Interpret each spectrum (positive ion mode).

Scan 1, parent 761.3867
dominant (70-100%)	70.0658 [C4H8N+]
major (30-70%)	217.1333 [C13H17N2O+] 243.1126 [C14H15N2O2+] 537.2708 [C29H37N4O6+]
minor (10-30%)	86.0969 [C5H12N+] 125.0711 [C6H9N2O+] 295.1650 [C15H23N2O4+] 322.1759 356.1964 467.2291 468.2123
trace (0-10%)	115.0870 [C5H11N2O+] 146.0602 182.0814 [C9H12NO3+] 184.0734 197.1285 [C10H17N2O2+] 216.1254 [C11H14N5+] 239.1377 259.1444 [C15H19N2O2+] 275.1393 [C15H19N2O3+] 282.1118 287.1389 [C16H19N2O3+] 321.1451 [C16H21N2O5+] 328.2023 [C19H26N3O2+] 383.1958 395.1975 509.2754 519.2592 552.3184 580.3133 [C31H42N5O6+]
-> Likely formula C40H52N6O9 ([M+H]+, ion C40H53N6O9+). Confidence 0.71. Eluted at 352 s.

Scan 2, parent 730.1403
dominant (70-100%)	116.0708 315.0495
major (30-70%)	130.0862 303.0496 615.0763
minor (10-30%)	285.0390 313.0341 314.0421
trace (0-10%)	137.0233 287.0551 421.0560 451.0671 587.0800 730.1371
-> Small ions: 130.0862 C6H12NO2+, 116.0708 C5H10NO2+. No formula scored well. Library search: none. Eluted at 344 s.

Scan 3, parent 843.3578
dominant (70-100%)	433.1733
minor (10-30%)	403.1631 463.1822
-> Ion formula probably C46H52N4NaO10+. Confidence 0.78. Eluted at 331 s.

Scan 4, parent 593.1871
dominant (70-100%)	147.0440 [C9H7O2+]
major (30-70%)	117.0548 [C5H9O3+] 141.0545 [C7H9O3+]
minor (10-30%)	127.0391 [C6H7O3+]
trace (0-10%)	109.0285 [C6H5O2+] 113.0600 159.0647 [C7H11O4+] 165.0546 291.0869 [C15H15O6+]
-> Ion formula probably C28H33O14+. Confidence 0.84. Eluted at 339 s.

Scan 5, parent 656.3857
dominant (70-100%)	85.0289 [C4H5O2+] 129.0546 [C6H9O3+] 277.2155 295.2265 [C18H31O3+]
major (30-70%)	71.0497 [C4H7O+] 147.0652 [C6H11O4+] 195.1380 [C12H19O2+] 213.1481 [C12H21O3+] 237.1483 [C14H21O3+]
minor (10-30%)	83.0497 [C5H7O+] 99.0808 [C6H11O+] 111.0444 [C6H7O2+] 145.0494 [C6H9O4+] 149.1325 [C11H17+] 151.1118 [C10H15O+] 161.1326 [C12H17+] 163.1112 [C11H15O+] 179.1429 [C12H19O+] 259.2049 279.1595 [C16H23O4+] 287.1635 305.1740 309.1166 [C22H15NO+•] 323.1854 [C18H27O5+] 341.1948 405.2623 423.2732
trace (0-10%)	71.0862 [C5H11+] 81.0704 [C6H9+] 127.0390 [C6H7O3+] 133.1016 [C10H13+] 135.1170 [C10H15+] 159.1167 [C12H15+] 189.1116 [C9H17O4+] 255.0863 [C12H15O6+] 273.0970 [C12H17O7+]
-> Ion formula probably C30H58NO14+. Confidence 0.51. Eluted at 319 s.

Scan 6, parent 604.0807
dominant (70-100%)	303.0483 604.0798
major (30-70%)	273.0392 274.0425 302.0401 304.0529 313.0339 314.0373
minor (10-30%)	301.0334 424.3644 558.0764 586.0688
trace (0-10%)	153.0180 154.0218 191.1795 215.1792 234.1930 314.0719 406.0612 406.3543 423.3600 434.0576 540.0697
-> Likely formula C30H18O14 ([M+H]+, ion C30H19O14+). Class: Flavonoids. The selected precursor is its M+1 isotope peak. Confidence 0.88. Eluted at 317 s.

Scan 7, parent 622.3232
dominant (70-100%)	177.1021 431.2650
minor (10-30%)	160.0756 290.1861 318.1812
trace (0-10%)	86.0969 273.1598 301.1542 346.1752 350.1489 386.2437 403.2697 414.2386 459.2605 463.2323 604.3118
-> No formula scored well. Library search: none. Eluted at 329 s.

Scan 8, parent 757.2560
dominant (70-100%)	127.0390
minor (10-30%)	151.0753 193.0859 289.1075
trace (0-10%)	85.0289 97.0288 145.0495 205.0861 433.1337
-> Candidate ion formulas, none certain: C34H45O19+ 0.73. Top candidate: [M+H]+ of C34H44O19. Assuming C34H45O19+: assigned ions: 433.1337 C18H25O12+, 289.1075 C16H17O5+, 205.0861 C12H13O3+, 193.0859 C11H13O3+, 151.0753 C9H11O2+, 145.0495 C6H9O4+, 127.0390 C6H7O3+, 97.0288 C5H5O2+. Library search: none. Eluted at 310 s.

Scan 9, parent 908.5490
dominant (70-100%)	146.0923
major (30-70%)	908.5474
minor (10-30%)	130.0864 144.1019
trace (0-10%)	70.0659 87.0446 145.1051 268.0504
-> Small ions: 146.0923 C5H12N3O2+, 130.0864 C6H12NO2+. No formula scored well. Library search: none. Eluted at 350 s.

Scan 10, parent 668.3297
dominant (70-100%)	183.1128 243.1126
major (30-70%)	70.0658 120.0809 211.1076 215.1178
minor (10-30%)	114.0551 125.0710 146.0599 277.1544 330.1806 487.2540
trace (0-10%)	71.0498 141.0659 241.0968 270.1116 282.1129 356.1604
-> Small ions: 125.0710 C6H9N2O+, 120.0809 C8H10N+, 114.0551 C5H8NO2+, 71.0498 C4H7O+, 70.0658 C4H8N+. Often a marker: 120.0809 (phenylalanine immonium), 70.0658 (proline immonium); isomers are possible. No formula scored well. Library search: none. Eluted at 341 s.

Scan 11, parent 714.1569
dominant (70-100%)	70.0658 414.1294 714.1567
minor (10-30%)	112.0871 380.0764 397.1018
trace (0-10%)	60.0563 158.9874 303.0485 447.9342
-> Small ions: 112.0871 C5H10N3+, 70.0658 C4H8N+. Often a marker: 70.0658 (proline immonium); isomers are possible. No formula scored well. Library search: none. Eluted at 344 s.

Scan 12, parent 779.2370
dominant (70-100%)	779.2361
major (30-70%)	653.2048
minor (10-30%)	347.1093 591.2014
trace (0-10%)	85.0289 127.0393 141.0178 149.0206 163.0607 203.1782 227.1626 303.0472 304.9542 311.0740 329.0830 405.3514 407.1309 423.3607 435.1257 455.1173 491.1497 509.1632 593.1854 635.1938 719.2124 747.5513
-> Small ions: 163.0607 C6H11O5+, 127.0393 C6H7O3+, 85.0289 C4H5O2+. No formula scored well. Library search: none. Eluted at 310 s.

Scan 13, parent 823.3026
dominant (70-100%)	515.1912 [C27H31O10+]
major (30-70%)	497.1807 [C27H29O9+]
minor (10-30%)	453.1547 [C25H25O8+] 471.1654 [C25H27O9+] 479.1688
trace (0-10%)	85.0289 [C4H5O2+] 129.0546 315.0500 [C16H11O7+] 341.0648
-> Ion formula probably C39H51O19+. Confidence 0.53. Eluted at 337 s.
Possible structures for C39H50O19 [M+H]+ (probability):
- CC(C)=CCc1c(OC2CC(CO)C(O)C(O)C2O)cc(O)c2c(=O)c(OC3OC(C)C(O)C(O)C3OC3OC(CO)C(O)C(O)C3O)c(-c3ccc(O)cc3)oc12 14%
- other 86%

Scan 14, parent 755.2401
dominant (70-100%)	127.0390 [C6H7O3+]
major (30-70%)	191.0701 [C11H11O3+]
minor (10-30%)	97.0288 [C5H5O2+] 167.0338 [C8H7O4+] 259.0957 305.1025 [C16H17O6+]
trace (0-10%)	85.0288 [C4H5O2+] 145.0496 [C6H9O4+] 231.1005 433.1356
-> Ion formula probably C34H43O19+. Confidence 0.77. Eluted at 315 s.

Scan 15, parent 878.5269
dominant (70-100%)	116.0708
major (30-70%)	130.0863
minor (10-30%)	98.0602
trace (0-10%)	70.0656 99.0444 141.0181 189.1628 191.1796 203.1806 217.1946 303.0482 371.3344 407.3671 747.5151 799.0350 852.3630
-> Small ions: 130.0863 C6H12NO2+, 116.0708 C5H10NO2+, 99.0444 C5H7O2+, 98.0602 C5H8NO+, 70.0656 C4H8N+. No formula scored well. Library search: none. Eluted at 339 s.

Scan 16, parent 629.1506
dominant (70-100%)	165.0545 [C9H9O3+]
minor (10-30%)	303.0496 [C15H11O7+] 309.0967 [C15H17O7+]
trace (0-10%)	183.0650 [C9H11O4+]
-> Ion formula probably C30H29O15+. Confidence 0.57. Eluted at 319 s.

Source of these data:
Organism or sample type: Styphnolobium japonicum
Mass spectrometer: Orbitrap Fusion
Study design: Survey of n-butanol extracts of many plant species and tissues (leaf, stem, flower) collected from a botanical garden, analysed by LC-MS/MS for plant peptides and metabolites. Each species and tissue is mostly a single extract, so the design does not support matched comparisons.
Sample metadata: setting: botanical garden, adult live plants
Project: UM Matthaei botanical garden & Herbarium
